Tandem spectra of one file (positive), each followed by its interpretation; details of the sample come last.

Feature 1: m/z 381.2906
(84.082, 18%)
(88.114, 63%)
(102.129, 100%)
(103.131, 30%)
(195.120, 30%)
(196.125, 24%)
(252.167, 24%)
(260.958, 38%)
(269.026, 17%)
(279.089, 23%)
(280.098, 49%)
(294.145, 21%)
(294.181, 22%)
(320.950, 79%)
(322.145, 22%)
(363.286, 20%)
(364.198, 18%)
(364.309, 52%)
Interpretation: Small ions: 102.129 C6H16N+, 84.082 C5H10N+. Commonly read as 84.082 (lysine or pipecolate immonium), though other structures fit. Eluted at 947 s.

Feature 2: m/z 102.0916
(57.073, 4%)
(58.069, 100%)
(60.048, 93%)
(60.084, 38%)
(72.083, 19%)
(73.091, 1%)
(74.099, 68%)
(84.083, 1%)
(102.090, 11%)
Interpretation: Ion formula probably C5H12NO+. Eluted at 972 s.

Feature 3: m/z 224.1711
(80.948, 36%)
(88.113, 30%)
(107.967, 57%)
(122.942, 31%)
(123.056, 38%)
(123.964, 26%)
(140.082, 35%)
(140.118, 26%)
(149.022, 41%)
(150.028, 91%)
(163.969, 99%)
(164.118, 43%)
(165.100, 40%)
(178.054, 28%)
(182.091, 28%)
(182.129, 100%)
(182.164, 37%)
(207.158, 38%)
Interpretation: Unassigned. Eluted at 1054 s.

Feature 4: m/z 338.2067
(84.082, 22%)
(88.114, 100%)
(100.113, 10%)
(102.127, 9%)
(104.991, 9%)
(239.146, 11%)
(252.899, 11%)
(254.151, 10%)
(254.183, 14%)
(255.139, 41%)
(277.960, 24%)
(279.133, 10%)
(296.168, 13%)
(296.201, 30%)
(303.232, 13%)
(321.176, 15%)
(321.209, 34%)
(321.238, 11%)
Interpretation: Losses from the precursor: C3H9N to 279.133. Small ions: 102.127 C6H16N+, 100.113 C6H14N+, 84.082 C5H10N+. Commonly read as 84.082 (lysine or pipecolate immonium), though other structures fit. Eluted at 932 s.

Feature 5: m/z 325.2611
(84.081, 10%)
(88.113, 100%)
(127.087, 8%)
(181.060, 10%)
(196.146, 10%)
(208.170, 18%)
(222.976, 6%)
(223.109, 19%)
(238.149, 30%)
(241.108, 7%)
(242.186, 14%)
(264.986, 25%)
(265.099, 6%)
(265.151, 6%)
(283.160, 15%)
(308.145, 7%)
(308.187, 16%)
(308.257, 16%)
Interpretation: Small ions: 88.113 C5H14N+, 84.081 C5H10N+. Eluted at 992 s.

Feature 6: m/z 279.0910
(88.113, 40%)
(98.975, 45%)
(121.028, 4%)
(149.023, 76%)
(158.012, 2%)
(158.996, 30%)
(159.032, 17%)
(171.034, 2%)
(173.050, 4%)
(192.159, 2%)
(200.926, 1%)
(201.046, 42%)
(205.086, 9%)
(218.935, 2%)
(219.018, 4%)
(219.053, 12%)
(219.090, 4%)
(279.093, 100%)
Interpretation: Reads as metal adduct ion. Confidence 0.56. Eluted at 1022 s.

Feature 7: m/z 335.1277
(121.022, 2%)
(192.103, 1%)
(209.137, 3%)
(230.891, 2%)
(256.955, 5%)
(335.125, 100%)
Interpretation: Ion formula probably C19H20NaO4+. This ion alone may not settle the call. Eluted at 1083 s.

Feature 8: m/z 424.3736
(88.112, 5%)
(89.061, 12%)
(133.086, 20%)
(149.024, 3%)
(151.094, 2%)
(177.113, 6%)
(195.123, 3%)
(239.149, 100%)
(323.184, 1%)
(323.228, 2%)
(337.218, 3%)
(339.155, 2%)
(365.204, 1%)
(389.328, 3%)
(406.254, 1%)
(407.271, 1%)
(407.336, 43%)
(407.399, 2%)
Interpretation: Small ions: 89.061 C4H9O2+, 88.112 C5H14N+. Eluted at 904 s.

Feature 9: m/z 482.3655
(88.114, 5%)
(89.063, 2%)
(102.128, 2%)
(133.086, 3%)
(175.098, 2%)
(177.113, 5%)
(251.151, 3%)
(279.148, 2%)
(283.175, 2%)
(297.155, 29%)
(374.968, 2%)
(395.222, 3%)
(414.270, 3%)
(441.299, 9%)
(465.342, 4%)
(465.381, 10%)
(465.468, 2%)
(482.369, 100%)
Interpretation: Losses from the precursor: NH3 to 465.342. Small ions: 102.128 C6H16N+. Eluted at 954 s.

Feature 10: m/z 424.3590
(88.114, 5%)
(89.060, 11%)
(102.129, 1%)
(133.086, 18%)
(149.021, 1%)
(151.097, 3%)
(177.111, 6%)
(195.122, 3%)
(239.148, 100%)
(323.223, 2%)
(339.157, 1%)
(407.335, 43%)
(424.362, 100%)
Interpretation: Losses from the precursor: NH3 to 407.335. Small ions: 89.060 C4H9O2+. Eluted at 801 s.

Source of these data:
Sample origin: Homo sapiens
Sample: clinical group: Sudden Infant Death Syndrome; method: positive mode; material: postmortem serum
Project: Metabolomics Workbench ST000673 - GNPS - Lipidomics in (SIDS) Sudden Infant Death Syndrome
